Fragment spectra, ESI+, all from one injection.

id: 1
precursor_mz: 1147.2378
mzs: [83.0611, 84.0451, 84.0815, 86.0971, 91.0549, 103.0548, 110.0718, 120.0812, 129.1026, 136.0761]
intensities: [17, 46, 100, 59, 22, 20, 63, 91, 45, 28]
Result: By mass alone: 120.0812 C8H10N+, 110.0718 C5H8N3+, 103.0548 C8H7+, 91.0549 C7H7+, 86.0971 C5H12N+, 84.0815 C5H10N+, 84.0451 C4H6NO+, 83.0611 C4H7N2+. Formula: undetermined. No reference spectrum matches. Eluted at 2.4 min.

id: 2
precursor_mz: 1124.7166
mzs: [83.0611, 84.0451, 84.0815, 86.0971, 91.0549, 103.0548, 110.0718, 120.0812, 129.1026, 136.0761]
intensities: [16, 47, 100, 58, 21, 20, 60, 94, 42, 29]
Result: By mass alone: 120.0812 C8H10N+, 110.0718 C5H8N3+, 103.0548 C8H7+, 91.0549 C7H7+, 86.0971 C5H12N+, 84.0815 C5H10N+, 84.0451 C4H6NO+, 83.0611 C4H7N2+. Formula: undetermined. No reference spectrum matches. Eluted at 2.4 min.

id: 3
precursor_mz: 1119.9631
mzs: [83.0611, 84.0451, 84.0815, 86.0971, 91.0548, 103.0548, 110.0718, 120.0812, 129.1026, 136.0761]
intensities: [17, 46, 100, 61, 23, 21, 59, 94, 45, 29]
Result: By mass alone: 120.0812 C8H10N+, 110.0718 C5H8N3+, 103.0548 C8H7+, 91.0548 C7H7+, 86.0971 C5H12N+, 84.0815 C5H10N+, 84.0451 C4H6NO+, 83.0611 C4H7N2+. Formula: undetermined. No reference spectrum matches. Eluted at 2.4 min.

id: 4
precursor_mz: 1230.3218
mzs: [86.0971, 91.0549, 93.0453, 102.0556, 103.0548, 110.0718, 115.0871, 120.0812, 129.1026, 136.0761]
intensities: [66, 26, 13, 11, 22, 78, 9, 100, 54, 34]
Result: By mass alone: 120.0812 C8H10N+, 115.0871 C5H11N2O+, 110.0718 C5H8N3+, 103.0548 C8H7+, 102.0556 C4H8NO2+, 93.0453 C5H5N2+, 91.0549 C7H7+, 86.0971 C5H12N+. Formula: undetermined. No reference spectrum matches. Eluted at 2.5 min.

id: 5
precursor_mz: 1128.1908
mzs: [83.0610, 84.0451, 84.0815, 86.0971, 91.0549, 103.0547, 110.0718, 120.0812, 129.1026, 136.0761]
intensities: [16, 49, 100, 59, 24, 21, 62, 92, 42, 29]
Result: By mass alone: 120.0812 C8H10N+, 110.0718 C5H8N3+, 103.0547 C8H7+, 91.0549 C7H7+, 86.0971 C5H12N+, 84.0815 C5H10N+, 84.0451 C4H6NO+, 83.0610 C4H7N2+. Formula: undetermined. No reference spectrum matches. Eluted at 2.5 min.

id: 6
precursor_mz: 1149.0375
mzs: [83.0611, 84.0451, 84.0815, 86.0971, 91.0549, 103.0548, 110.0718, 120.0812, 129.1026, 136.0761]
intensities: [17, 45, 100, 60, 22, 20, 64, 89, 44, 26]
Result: By mass alone: 120.0812 C8H10N+, 110.0718 C5H8N3+, 103.0548 C8H7+, 91.0549 C7H7+, 86.0971 C5H12N+, 84.0815 C5H10N+, 84.0451 C4H6NO+, 83.0611 C4H7N2+. Formula: undetermined. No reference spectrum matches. Eluted at 2.5 min.

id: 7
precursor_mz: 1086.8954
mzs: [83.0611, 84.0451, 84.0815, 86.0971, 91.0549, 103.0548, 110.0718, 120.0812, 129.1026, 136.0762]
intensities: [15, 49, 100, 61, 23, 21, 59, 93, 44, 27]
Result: By mass alone: 136.0762 C8H10NO+, 120.0812 C8H10N+, 110.0718 C5H8N3+, 103.0548 C8H7+, 91.0549 C7H7+, 86.0971 C5H12N+, 84.0815 C5H10N+, 84.0451 C4H6NO+, 83.0611 C4H7N2+. Formula: undetermined. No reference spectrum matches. Eluted at 2.5 min.

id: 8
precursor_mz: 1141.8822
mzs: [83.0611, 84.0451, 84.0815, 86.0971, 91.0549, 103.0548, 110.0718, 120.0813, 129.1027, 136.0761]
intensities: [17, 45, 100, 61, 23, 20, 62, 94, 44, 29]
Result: By mass alone: 120.0813 C8H10N+, 110.0718 C5H8N3+, 103.0548 C8H7+, 91.0549 C7H7+, 86.0971 C5H12N+, 84.0815 C5H10N+, 84.0451 C4H6NO+, 83.0611 C4H7N2+. Formula: undetermined. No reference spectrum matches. Eluted at 2.5 min.

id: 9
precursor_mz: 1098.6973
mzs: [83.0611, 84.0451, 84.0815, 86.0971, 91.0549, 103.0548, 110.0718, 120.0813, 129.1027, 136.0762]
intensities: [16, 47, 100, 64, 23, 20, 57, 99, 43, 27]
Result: By mass alone: 120.0813 C8H10N+, 110.0718 C5H8N3+, 103.0548 C8H7+, 91.0549 C7H7+, 86.0971 C5H12N+, 84.0815 C5H10N+, 84.0451 C4H6NO+, 83.0611 C4H7N2+. Formula: undetermined. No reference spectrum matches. Eluted at 2.5 min.

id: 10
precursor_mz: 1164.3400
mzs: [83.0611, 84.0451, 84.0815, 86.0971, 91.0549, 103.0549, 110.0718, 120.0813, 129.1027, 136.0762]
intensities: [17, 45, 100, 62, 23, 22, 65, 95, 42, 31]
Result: By mass alone: 136.0762 C8H10NO+, 120.0813 C8H10N+, 110.0718 C5H8N3+, 103.0549 C8H7+, 91.0549 C7H7+, 86.0971 C5H12N+, 84.0815 C5H10N+, 84.0451 C4H6NO+, 83.0611 C4H7N2+. Formula: undetermined. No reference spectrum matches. Eluted at 2.5 min.

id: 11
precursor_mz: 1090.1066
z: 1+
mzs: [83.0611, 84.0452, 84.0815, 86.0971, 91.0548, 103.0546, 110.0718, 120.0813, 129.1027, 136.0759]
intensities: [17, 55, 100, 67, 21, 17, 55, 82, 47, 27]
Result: By mass alone: 120.0813 C8H10N+, 110.0718 C5H8N3+, 103.0546 C8H7+, 91.0548 C7H7+, 86.0971 C5H12N+, 84.0815 C5H10N+, 84.0452 C4H6NO+, 83.0611 C4H7N2+. Formula: undetermined. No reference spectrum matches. Eluted at 6.0 min.

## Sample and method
Acquired on: Q Exactive Plus
Preparation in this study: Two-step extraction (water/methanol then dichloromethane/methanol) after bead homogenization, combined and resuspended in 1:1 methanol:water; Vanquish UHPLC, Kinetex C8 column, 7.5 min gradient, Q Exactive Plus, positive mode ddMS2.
Run type: pooled QC
Method: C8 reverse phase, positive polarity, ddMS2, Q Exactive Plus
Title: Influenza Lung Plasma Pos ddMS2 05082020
